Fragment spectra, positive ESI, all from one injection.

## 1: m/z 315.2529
> 55.055/13.53 <C4H7+>
> 57.071/92.14 <C4H9+>
> 67.055/78.22 <C5H7+>
> 69.071/37.01 <C5H9+>
> 79.055/22.23 <C6H7+>
> 81.070/98.00 <C6H9+>
> 83.086/22.05 <C6H11+>
> 85.102/37.57 <C6H13+>
> 91.055/25.37 <C7H7+>
> 93.070/57.32 <C7H9+>
> 95.086/100.00 <C7H11+>
> 97.065/20.64 <C6H9O+>
> 105.070/14.55 <C8H9+>
> 107.086/51.76 <C8H11+>
> 109.102/53.52 <C8H13+>
> 113.096/43.53 <C7H13O+>
> 119.086/60.89 <C9H11+>
> 121.101/53.91 <C9H13+>
> 123.117/24.04 <C9H15+>
> 127.112/53.86 <C8H15O+>
> 131.086/28.96 <C10H11+>
> 133.101/64.65 <C10H13+>
> 135.080/19.12 <C9H11O+>
> 135.117/51.17 <C10H15+>
> 145.102/15.72 <C11H13+>
> 147.117/16.42 <C11H15+>
> 149.096/25.07 <C10H13O+>
> 149.133/15.41 <C11H17+>
> 159.117/26.29 <C12H15+>
> 163.112/17.53 <C11H15O+>
> 173.133/14.66 <C13H17+>
> 177.164/22.60
> 195.174/29.86 <C13H23O+>
> 243.211/46.26 <C18H27+ (loss of H8O4)>
> 261.221/36.72 <C18H29O+ (loss of 3 H2O)>
> 279.232/53.32 <C18H31O2+ (loss of 2 H2O)>
Call: A weak lead: FA 18:1;O2, C18H34O4, [M+H]+. It comes off at 11.1 min.

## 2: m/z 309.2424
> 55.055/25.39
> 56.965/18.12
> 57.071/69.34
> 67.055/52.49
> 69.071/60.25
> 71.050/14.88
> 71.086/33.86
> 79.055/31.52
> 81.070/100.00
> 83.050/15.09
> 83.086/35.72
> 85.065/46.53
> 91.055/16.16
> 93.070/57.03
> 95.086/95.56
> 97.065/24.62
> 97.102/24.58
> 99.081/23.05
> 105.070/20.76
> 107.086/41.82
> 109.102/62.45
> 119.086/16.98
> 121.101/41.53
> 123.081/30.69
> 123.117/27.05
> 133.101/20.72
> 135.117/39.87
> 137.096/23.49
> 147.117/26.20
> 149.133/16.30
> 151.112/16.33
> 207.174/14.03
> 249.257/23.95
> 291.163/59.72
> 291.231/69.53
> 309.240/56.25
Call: Small ions: 149.133 C11H17+, 147.117 C11H15+, 137.096 C9H13O+, 135.117 C10H15+, 123.117 C9H15+, 123.081 C8H11O+, 121.101 C9H13+, 119.086 C9H11+, 109.102 C8H13+, 107.086 C8H11+, 105.070 C8H9+, 99.081 C6H11O+, 97.102 C7H13+, 97.065 C6H9O+, 95.086 C7H11+, 93.070 C7H9+, 91.055 C7H7+, 85.065 C5H9O+, 83.086 C6H11+, 83.050 C5H7O+, 81.070 C6H9+, 79.055 C6H7+, 71.086 C5H11+, 71.050 C4H7O+, 69.071 C5H9+. Commonly read as 91.055 (benzyl or tropylium), though other structures fit. It comes off at 11.6 min.

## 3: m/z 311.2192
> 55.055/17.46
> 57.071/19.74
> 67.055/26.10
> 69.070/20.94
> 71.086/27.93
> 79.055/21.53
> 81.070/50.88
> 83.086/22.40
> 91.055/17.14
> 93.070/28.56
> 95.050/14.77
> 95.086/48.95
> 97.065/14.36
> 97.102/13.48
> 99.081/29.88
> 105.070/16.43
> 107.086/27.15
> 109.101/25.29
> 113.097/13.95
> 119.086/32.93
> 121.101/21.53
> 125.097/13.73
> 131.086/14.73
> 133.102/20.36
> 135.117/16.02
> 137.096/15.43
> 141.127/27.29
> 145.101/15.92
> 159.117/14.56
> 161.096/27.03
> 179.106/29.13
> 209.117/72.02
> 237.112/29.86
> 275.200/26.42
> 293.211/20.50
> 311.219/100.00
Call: Small ions: 113.097 C7H13O+, 109.101 C8H13+, 107.086 C8H11+, 105.070 C8H9+, 99.081 C6H11O+, 97.102 C7H13+, 97.065 C6H9O+, 95.086 C7H11+, 95.050 C6H7O+, 93.070 C7H9+, 91.055 C7H7+, 83.086 C6H11+, 81.070 C6H9+, 79.055 C6H7+, 71.086 C5H11+, 69.070 C5H9+, 67.055 C5H7+. Commonly read as 91.055 (benzyl or tropylium), though other structures fit. It comes off at 10.5 min.

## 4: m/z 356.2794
> 55.055/6.91 <C4H7+>
> 60.045/53.12 <C2H6NO+>
> 67.055/33.45 <C5H7+>
> 69.071/23.17 <C5H9+>
> 79.055/8.39 <C6H7+>
> 81.070/46.46 <C6H9+>
> 83.086/13.29 <C6H11+>
> 93.070/17.88 <C7H9+>
> 95.086/45.02 <C7H11+>
> 97.102/6.47 <C7H13+>
> 107.086/14.21 <C8H11+>
> 109.101/19.18 <C8H13+>
> 114.128/25.49 <C7H16N+>
> 119.086/8.45 <C9H11+>
> 121.101/18.93 <C9H13+>
> 123.117/6.38 <C9H15+>
> 131.086/7.09 <C10H11+>
> 133.101/6.93 <C10H13+>
> 135.080/6.88 <C9H11O+>
> 135.117/14.61 <C10H15+>
> 145.102/6.46 <C11H13+>
> 149.096/11.26 <C10H13O+>
> 163.112/11.28 <C11H15O+>
> 177.164/6.64 <C13H21+>
> 180.138/5.51 <C11H18NO+>
> 181.122/6.34 <C11H17O2+>
> 198.149/6.26 <C11H20NO2+>
> 243.210/8.72 <C18H27+>
> 261.222/6.06 <C18H29O+ (loss of C2H9NO3)>
> 278.248/15.59 <C18H32NO+ (loss of C2H6O3)>
> 279.234/7.48
> 296.258/45.21 <C18H34NO2+ (loss of C2H4O2)>
> 314.268/7.58
> 320.257/6.68
> 338.269/14.54
> 356.280/100.00 <C20H38NO4+ (precursor)>
Call: C20H38NO4+; most likely C20H37NO4 as [M+H]+. No structure assigned. It comes off at 11.1 min.

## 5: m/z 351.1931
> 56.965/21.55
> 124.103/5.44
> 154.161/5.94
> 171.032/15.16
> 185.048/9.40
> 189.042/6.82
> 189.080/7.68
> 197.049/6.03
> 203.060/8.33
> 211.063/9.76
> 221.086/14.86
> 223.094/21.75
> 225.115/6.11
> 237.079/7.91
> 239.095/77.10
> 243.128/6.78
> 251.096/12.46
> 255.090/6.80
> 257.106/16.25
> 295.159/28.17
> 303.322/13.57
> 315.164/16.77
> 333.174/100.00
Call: Composition C18H32KO4+; not identified further. This ion alone may not settle the call. Much of the strong signal is not assigned to this ion. It comes off at 10.8 min.

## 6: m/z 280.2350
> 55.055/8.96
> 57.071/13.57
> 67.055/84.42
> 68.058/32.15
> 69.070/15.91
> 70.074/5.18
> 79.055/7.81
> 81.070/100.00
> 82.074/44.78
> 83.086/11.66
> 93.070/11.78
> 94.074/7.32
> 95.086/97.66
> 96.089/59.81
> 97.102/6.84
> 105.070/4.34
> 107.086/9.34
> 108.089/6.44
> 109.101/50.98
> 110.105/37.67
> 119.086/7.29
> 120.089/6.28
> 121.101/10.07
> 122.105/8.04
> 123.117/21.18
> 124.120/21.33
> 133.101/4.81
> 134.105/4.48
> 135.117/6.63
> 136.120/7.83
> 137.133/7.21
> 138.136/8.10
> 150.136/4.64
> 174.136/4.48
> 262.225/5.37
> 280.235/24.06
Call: Composition C18H31O2+; not identified further. Class: Fatty Acyls. The selected precursor is its M+1 isotope peak. It comes off at 11.5 min.

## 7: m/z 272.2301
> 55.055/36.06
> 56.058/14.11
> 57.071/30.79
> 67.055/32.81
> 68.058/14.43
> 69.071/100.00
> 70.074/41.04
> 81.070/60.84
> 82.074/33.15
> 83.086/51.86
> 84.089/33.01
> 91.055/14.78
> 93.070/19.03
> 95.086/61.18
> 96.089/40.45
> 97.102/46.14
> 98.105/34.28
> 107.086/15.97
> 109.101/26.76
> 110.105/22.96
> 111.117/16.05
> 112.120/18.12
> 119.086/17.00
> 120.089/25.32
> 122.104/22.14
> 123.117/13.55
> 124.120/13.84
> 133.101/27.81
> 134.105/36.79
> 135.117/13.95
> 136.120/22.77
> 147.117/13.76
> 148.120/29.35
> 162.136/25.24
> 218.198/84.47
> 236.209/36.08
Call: Neutral losses: 2 H2O to 236.209, 3 H2O to 218.198. Small ions: 69.071 C5H9+, 67.055 C5H7+. It comes off at 11.4 min.

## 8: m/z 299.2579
> 55.055/27.00 <C4H7+>
> 57.071/100.00 <C4H9+>
> 67.055/33.84 <C5H7+>
> 69.071/79.64 <C5H9+>
> 71.086/12.41 <C5H11+>
> 79.055/8.60 <C6H7+>
> 81.070/51.86 <C6H9+>
> 83.086/66.36 <C6H11+>
> 85.102/45.75 <C6H13+>
> 91.054/6.01 <C7H7+>
> 93.070/18.71 <C7H9+>
> 95.086/64.84 <C7H11+>
> 97.065/9.82 <C6H9O+>
> 97.102/55.91 <C7H13+>
> 105.070/9.41 <C8H9+>
> 107.086/14.03 <C8H11+>
> 109.101/44.29 <C8H13+>
> 111.081/7.15 <C7H11O+>
> 111.117/19.51 <C8H15+>
> 113.096/37.48 <C7H13O+>
> 119.086/13.45 <C9H11+>
> 121.101/23.69 <C9H13+>
> 123.117/16.42 <C9H15+>
> 127.112/31.54 <C8H15O+>
> 133.101/18.52 <C10H13+>
> 135.117/13.28 <C10H15+>
> 137.133/7.82 <C10H17+>
> 147.117/16.99 <C11H15+>
> 149.133/8.73 <C11H17+>
> 151.112/6.50 <C10H15O+>
> 161.132/13.43 <C12H17+>
> 163.148/8.61 <C12H19+>
> 175.148/8.02
> 245.226/13.28
> 253.253/6.55 <C17H33O+ (loss of CH2O2)>
> 263.238/6.73 <C18H31O+ (loss of 2 H2O)>
Call: C18H35O3+; most likely C18H34O3 as [M+H]+. No structure assigned. Class: Fatty Acyls. It comes off at 11.2 min.

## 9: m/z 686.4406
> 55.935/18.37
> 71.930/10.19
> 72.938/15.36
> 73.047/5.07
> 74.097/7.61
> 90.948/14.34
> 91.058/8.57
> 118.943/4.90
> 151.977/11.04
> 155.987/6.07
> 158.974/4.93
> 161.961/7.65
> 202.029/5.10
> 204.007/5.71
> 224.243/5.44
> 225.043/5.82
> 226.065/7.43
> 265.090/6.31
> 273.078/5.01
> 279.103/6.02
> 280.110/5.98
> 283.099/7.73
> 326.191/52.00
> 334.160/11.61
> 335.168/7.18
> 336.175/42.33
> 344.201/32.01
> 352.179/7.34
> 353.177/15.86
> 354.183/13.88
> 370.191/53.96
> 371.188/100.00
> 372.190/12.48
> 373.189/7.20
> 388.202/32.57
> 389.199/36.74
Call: Formula candidates: C35H64N3O8S+, score 0.37. It comes off at 11.3 min.

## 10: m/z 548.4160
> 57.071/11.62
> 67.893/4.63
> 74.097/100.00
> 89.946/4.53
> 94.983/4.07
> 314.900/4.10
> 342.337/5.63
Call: Formula candidates: C29H58NO8+, score 0.38. Small ions: 74.097 C4H12N+. It comes off at 11.3 min.

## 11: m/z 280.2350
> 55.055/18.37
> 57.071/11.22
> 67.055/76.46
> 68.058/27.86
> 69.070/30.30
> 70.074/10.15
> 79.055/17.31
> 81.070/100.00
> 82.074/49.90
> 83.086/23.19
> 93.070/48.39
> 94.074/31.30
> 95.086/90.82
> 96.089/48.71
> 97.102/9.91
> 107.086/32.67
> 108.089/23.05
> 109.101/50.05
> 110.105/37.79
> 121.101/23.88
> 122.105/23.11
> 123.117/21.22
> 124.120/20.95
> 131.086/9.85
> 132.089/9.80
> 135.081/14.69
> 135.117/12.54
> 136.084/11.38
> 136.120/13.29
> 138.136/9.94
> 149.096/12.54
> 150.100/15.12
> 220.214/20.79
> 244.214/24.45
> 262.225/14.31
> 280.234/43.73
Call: Composition C18H31O2+; not identified further. Class: Fatty Acyls. The selected precursor is its M+1 isotope peak. It comes off at 10.5 min.

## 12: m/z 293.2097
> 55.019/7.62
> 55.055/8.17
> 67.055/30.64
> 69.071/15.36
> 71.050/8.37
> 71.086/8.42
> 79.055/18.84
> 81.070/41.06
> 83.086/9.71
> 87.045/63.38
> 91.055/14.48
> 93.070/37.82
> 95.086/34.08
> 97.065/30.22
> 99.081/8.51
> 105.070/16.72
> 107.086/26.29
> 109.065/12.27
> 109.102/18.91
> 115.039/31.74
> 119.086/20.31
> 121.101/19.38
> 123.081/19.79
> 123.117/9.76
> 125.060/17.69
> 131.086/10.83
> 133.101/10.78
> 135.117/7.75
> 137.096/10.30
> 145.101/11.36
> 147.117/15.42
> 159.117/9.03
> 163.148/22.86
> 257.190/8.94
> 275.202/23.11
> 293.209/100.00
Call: Neutral losses: 2 H2O to 257.190. Small ions: 163.148 C12H19+, 159.117 C12H15+, 147.117 C11H15+, 145.101 C11H13+, 137.096 C9H13O+, 135.117 C10H15+, 133.101 C10H13+, 131.086 C10H11+, 125.060 C7H9O2+, 123.117 C9H15+, 123.081 C8H11O+, 121.101 C9H13+, 119.086 C9H11+, 115.039 C5H7O3+, 109.102 C8H13+, 109.065 C7H9O+, 107.086 C8H11+, 105.070 C8H9+, 99.081 C6H11O+, 97.065 C6H9O+, 95.086 C7H11+, 93.070 C7H9+, 91.055 C7H7+, 87.045 C4H7O2+, 83.086 C6H11+, 81.070 C6H9+, 79.055 C6H7+, 71.086 C5H11+, 71.050 C4H7O+, 69.071 C5H9+. Commonly read as 91.055 (benzyl or tropylium), though other structures fit. It comes off at 11.2 min.

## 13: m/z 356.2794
> 55.055/6.54 <C4H7+>
> 60.045/59.23 <C2H6NO+>
> 62.982/3.84
> 67.055/19.49 <C5H7+>
> 69.070/18.59 <C5H9+>
> 79.055/3.78 <C6H7+>
> 81.070/31.37 <C6H9+>
> 83.086/13.66 <C6H11+>
> 91.058/3.63
> 93.070/9.93 <C7H9+>
> 95.086/32.42 <C7H11+>
> 97.102/7.77 <C7H13+>
> 107.086/8.92 <C8H11+>
> 109.102/15.01 <C8H13+>
> 114.128/18.15 <C7H16N+>
> 121.101/11.76 <C9H13+>
> 123.117/8.21 <C9H15+>
> 133.101/3.27 <C10H13+>
> 135.117/11.59 <C10H15+>
> 137.133/4.10 <C10H17+>
> 149.133/5.38 <C11H17+>
> 154.159/3.44 <C10H20N+>
> 156.138/3.62 <C9H18NO+>
> 216.160/4.17 <C11H22NO3+>
> 216.903/4.45
> 219.211/6.56 <C16H27+>
> 233.226/3.38 <C17H29+>
> 237.221/4.27 <C16H29O+>
> 252.268/10.58
> 254.248/5.41 <C16H32NO+>
> 278.249/6.40 <C18H32NO+ (loss of C2H6O3)>
> 286.010/4.67
> 294.280/3.72 <C19H36NO+ (loss of CH2O3)>
> 296.259/12.37 <C18H34NO2+ (loss of C2H4O2)>
> 314.269/30.27
> 356.279/100.00 <C20H38NO4+ (precursor)>
Call: C20H38NO4+; most likely C20H37NO4 as [M+H]+. No structure assigned. It comes off at 11.5 min.

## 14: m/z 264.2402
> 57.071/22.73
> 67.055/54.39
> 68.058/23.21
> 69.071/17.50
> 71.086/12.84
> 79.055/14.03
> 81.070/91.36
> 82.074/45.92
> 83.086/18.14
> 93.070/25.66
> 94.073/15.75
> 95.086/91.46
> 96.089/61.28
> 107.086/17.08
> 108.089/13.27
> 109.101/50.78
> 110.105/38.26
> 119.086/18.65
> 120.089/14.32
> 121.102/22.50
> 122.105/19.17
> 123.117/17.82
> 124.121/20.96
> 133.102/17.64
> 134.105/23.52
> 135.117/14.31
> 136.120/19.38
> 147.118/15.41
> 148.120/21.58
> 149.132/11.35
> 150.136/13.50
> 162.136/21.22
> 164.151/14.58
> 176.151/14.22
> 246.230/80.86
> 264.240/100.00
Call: A weak lead: FA 18:2, C18H32O2, [M+H-H2O]+. The selected precursor is its M+1 isotope peak. It comes off at 11.7 min.

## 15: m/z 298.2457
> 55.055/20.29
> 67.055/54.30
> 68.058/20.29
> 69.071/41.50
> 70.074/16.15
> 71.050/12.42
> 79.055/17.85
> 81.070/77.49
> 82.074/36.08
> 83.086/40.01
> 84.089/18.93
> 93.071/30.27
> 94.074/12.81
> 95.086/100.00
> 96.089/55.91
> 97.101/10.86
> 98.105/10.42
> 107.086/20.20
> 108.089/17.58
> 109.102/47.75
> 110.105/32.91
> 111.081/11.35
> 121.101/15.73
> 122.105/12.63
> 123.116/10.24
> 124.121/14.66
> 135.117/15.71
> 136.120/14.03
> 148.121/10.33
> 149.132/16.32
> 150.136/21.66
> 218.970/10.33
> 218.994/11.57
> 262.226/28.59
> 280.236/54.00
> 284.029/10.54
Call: Neutral losses: H2O to 280.236, 2 H2O to 262.226. Small ions: 97.101 C7H13+, 95.086 C7H11+, 93.071 C7H9+, 83.086 C6H11+, 81.070 C6H9+, 79.055 C6H7+, 71.050 C4H7O+, 69.071 C5H9+, 67.055 C5H7+. It comes off at 10.6 min.

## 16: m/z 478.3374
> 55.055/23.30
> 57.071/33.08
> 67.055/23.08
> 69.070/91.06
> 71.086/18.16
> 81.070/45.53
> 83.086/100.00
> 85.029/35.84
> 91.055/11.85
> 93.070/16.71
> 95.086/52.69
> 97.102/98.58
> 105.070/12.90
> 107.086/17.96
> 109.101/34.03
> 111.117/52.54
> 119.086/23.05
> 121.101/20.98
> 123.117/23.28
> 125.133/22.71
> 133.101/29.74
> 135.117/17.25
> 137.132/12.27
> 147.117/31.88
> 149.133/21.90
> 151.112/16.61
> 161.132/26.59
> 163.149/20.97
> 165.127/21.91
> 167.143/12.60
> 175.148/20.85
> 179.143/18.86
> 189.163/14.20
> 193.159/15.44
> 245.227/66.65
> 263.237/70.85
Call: Formula candidates: C24H48NO8+, score 0.70. If right, neutral C24H44O8, [M+NH4]+. If C24H48NO8+: fragment formulas: 245.227 C18H29+, 193.159 C13H21O+, 189.163 C14H21+, 179.143 C12H19O+, 175.148 C13H19+, 167.143 C11H19O+, 165.127 C11H17O+, 163.149 C12H19+, 161.132 C12H17+, 151.112 C10H15O+, 149.133 C11H17+, 147.117 C11H15+, 137.132 C10H17+, 135.117 C10H15+, 133.101 C10H13+, 125.133 C9H17+, 123.117 C9H15+, 121.101 C9H13+, 119.086 C9H11+, 111.117 C8H15+, 109.101 C8H13+, 107.086 C8H11+, 105.070 C8H9+, 97.102 C7H13+, 95.086 C7H11+, 93.070 C7H9+, 91.055 C7H7+, 85.029 C4H5O2+, 83.086 C6H11+, 81.070 C6H9+, 71.086 C5H11+, 69.070 C5H9+, 67.055 C5H7+, 57.071 C4H9+, 55.055 C4H7+. It comes off at 10.4 min.

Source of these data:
Species: Phormidium molle SAG 26.99
Instrument: Q Exactive HF
Study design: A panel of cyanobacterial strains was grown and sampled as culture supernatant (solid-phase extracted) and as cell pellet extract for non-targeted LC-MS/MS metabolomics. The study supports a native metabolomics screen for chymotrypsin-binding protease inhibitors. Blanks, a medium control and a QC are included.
Sample: extract: solid-phase extraction of supernatant; method: C18 reverse phase, positive ESI, Q Exactive HF; material: culture supernatant (SPE)
Data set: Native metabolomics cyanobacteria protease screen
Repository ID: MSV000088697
